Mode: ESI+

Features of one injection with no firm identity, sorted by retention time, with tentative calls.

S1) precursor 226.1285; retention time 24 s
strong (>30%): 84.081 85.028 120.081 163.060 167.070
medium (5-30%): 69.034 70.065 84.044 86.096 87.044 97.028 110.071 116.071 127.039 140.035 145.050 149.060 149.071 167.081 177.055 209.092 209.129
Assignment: Best ion formula, uncertain: C8H20NO6+.

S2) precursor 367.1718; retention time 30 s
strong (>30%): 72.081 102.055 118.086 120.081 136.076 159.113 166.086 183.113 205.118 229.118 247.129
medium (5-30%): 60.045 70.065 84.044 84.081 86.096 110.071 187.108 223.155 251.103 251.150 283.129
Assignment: Precursor loses C6H10O5 to 205.118, C6H12O6 to 187.108. Fragments with one fitting formula: 159.113 C7H15N2O2+, 136.076 C8H10NO+, 120.081 C8H10N+, 118.086 C5H12NO2+, 110.071 C5H8N3+, 102.055 C4H8NO2+, 86.096 C5H12N+, 84.081 C5H10N+, 84.044 C4H6NO+, 72.081 C4H10N+, 70.065 C4H8N+, 60.045 C2H6NO+. Possible markers: 136.076 (tyrosine immonium), 120.081 (phenylalanine immonium), 110.071 (histidine immonium). Ranked ion formulas (unconfirmed): C14H27N2O9+ (92% of fragment height); C15H31N2O4S2+ (83% of fragment height).

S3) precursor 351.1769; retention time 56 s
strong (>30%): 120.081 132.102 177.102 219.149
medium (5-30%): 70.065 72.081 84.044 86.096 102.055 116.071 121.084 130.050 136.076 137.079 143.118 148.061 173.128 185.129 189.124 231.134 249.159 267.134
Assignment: C14H27N2O8+; most likely C14H26N2O8 as [M+H]+. No structure assigned. This scan alone may not settle the call. Estimated probability 0.80.
Fragment ions: 70.065: C4H8N+ | 72.081: C4H10N+ | 84.044: C4H6NO+ | 86.096: C5H12N+ | 102.055: C4H8NO2+ | 116.071: C5H10NO2+ | 120.081: C8H10N+ | 130.050: C5H8NO3+ | 132.102: C6H14NO2+ | 136.076: C8H10NO+ | 143.118: C7H15N2O+ | 148.061: C5H10NO4+ | 173.128: C8H17N2O2+ (loss of C6H10O6) | 177.102: C10H13N2O+ (loss of C4H14O7) | 185.129: C9H17N2O2+ (loss of C5H10O6) | 189.124: C8H17N2O3+ (loss of C6H10O5) | 219.149: C13H19N2O+ (loss of CH8O7) | 231.134: C10H19N2O4+ (loss of C4H8O4) | 267.134: C13H19N2O4+ (loss of CH8O4)

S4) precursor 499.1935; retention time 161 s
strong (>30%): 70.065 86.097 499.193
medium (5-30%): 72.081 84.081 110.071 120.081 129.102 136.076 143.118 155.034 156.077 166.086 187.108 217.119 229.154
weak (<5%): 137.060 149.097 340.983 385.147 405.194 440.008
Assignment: Fragments with one fitting formula: 166.086 C9H12NO2+, 156.077 C6H10N3O2+, 155.034 C7H7O4+, 149.097 C10H13O+, 143.118 C7H15N2O+, 136.076 C8H10NO+, 129.102 C6H13N2O+, 120.081 C8H10N+, 110.071 C5H8N3+, 86.097 C5H12N+, 84.081 C5H10N+, 72.081 C4H10N+, 70.065 C4H8N+. Possible markers: 136.076 (tyrosine immonium), 110.071 (histidine immonium), 86.097 (leucine or isoleucine immonium). Ranked ion formulas (unconfirmed): C23H27N6O7+ (93% of fragment height).

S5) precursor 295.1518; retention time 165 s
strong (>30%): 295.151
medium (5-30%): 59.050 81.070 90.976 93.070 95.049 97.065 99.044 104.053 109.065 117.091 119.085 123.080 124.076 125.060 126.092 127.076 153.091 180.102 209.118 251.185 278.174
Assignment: Fragments with one fitting formula: 153.091 C9H13O2+, 127.076 C7H11O2+, 126.092 C7H12NO+, 125.060 C7H9O2+, 124.076 C7H10NO+, 123.080 C8H11O+, 119.085 C9H11+, 117.091 C6H13O2+, 109.065 C7H9O+, 99.044 C5H7O2+, 97.065 C6H9O+, 95.049 C6H7O+, 93.070 C7H9+, 81.070 C6H9+, 59.050 C3H7O+.

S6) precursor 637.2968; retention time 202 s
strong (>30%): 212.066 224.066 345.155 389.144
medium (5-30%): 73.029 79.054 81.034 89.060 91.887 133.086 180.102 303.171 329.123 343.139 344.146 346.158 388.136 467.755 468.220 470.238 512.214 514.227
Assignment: Fragments with one fitting formula: 133.086 C6H13O3+, 89.060 C4H9O2+, 81.034 C5H5O+, 79.054 C6H7+, 73.029 C3H5O2+. Possible markers: 89.060 (polyethylene glycol unit).

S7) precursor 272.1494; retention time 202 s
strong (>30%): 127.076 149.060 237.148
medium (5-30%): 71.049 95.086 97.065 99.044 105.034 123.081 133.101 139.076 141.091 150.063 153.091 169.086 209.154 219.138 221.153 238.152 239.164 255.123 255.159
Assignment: [M+NH4]+ of C13H18O5; best candidate, uncertain: 2-[2-(2-hydroxyethoxy)ethoxy]ethyl benzoate, O=C(OCCOCCOCCO)c1ccccc1. Estimated probability 0.56.
Fragment ions: 71.049: C4H7O+ | 95.086: C7H11+ (loss of C6H11NO5) | 97.065: C6H9O+ (loss of C7H13NO4) | 99.044: C5H7O2+ (loss of C8H15NO3) | 105.034: C7H5O+ (loss of C6H17NO4) | 123.081: C8H11O+ (loss of C5H11NO4) | 127.076: C7H11O2+ (loss of C6H11NO3) | 133.101: C10H13+ (loss of C3H9NO5) | 139.076: C8H11O2+ (loss of C5H11NO3) | 141.091: C8H13O2+ (loss of C5H9NO3) | 149.060: C9H9O2+ (loss of C4H13NO3) | 153.091: C9H13O2+ (loss of C4H9NO3) | 169.086: C9H13O3+ (loss of C4H9NO2) | 255.123: C13H19O5+ (loss of NH3)
Structure candidates for C13H18O5 [M+NH4]+, most likely first: 2-[2-(2-hydroxyethoxy)ethoxy]ethyl benzoate, O=C(OCCOCCOCCO)c1ccccc1 0.56 | none of these 0.44

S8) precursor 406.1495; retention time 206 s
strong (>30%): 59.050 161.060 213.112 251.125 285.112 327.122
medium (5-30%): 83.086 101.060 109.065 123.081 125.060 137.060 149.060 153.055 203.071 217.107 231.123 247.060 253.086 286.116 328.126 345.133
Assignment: Best ion formula, uncertain: C20H24NO8+. Estimated probability 0.84.
Fragment ions: 59.050: C3H7O+ | 83.086: C6H11+ | 101.060: C5H9O2+ | 109.065: C7H9O+ | 123.081: C8H11O+ | 125.060: C7H9O2+ | 137.060: C8H9O2+ | 149.060: C9H9O2+ | 153.055: C8H9O3+ | 161.060: C10H9O2+ | 203.071: C12H11O3+ | 213.112: C11H17O4+ (loss of C9H7NO4) | 217.107: C10H17O5+ (loss of C10H7NO3) | 231.123: C11H19O5+ (loss of C9H5NO3) | 247.060: C13H11O5+ (loss of C7H13NO3) | 253.086: C16H13O3+ (loss of C4H11NO5) | 285.112: C17H17O4+ (loss of C3H7NO4) | 327.122: C19H19O5+ (loss of CH5NO3) | 345.133: C19H21O6+ (loss of CH3NO2)

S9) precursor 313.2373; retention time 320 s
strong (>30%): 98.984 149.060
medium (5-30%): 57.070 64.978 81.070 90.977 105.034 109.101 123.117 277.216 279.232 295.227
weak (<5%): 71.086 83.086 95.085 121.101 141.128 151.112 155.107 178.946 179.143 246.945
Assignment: C18H33O4+; most likely C18H32O4 as [M+H]+. No structure assigned. Estimated probability 0.77.
Fragment ions: 57.070: C4H9+ | 71.086: C5H11+ | 81.070: C6H9+ | 95.085: C7H11+ | 105.034: C7H5O+ | 109.101: C8H13+ | 123.117: C9H15+ (loss of C9H18O4) | 141.128: C9H17O+ (loss of C9H16O3) | 149.060: C9H9O2+ (loss of C9H24O2) | 151.112: C10H15O+ (loss of C8H18O3) | 277.216: C18H29O2+ (loss of 2 H2O) | 295.227: C18H31O3+ (loss of H2O)

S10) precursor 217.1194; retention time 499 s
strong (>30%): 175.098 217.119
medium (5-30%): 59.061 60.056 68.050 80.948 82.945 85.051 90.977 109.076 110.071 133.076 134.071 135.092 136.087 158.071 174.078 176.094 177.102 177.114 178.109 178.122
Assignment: C10H13N6+; most likely C10H12N6 as [M+H]+. No structure assigned. Estimated probability 0.81.
Fragment ions: 59.061: C2H7N2+ (loss of C8H6N4) | 68.050: C4H6N+ (loss of C6H7N5) | 109.076: C6H9N2+ (loss of C4H4N4) | 110.071: C5H8N3+ (loss of C5H5N3) | 133.076: C8H9N2+ (loss of C2H4N4) | 134.071: C7H8N3+ (loss of C3H5N3) | 135.092: C8H11N2+ (loss of C2H2N4) | 136.087: C7H10N3+ (loss of C3H3N3) | 158.071: C9H8N3+ (loss of CH5N3) | 174.078: C8H8N5+ (loss of C2H5N) | 175.098: C9H11N4+ (loss of CH2N2) | 176.094: C8H10N5+ (loss of C2H3N) | 178.109: C8H12N5+ (loss of C2HN) | 217.119: precursor
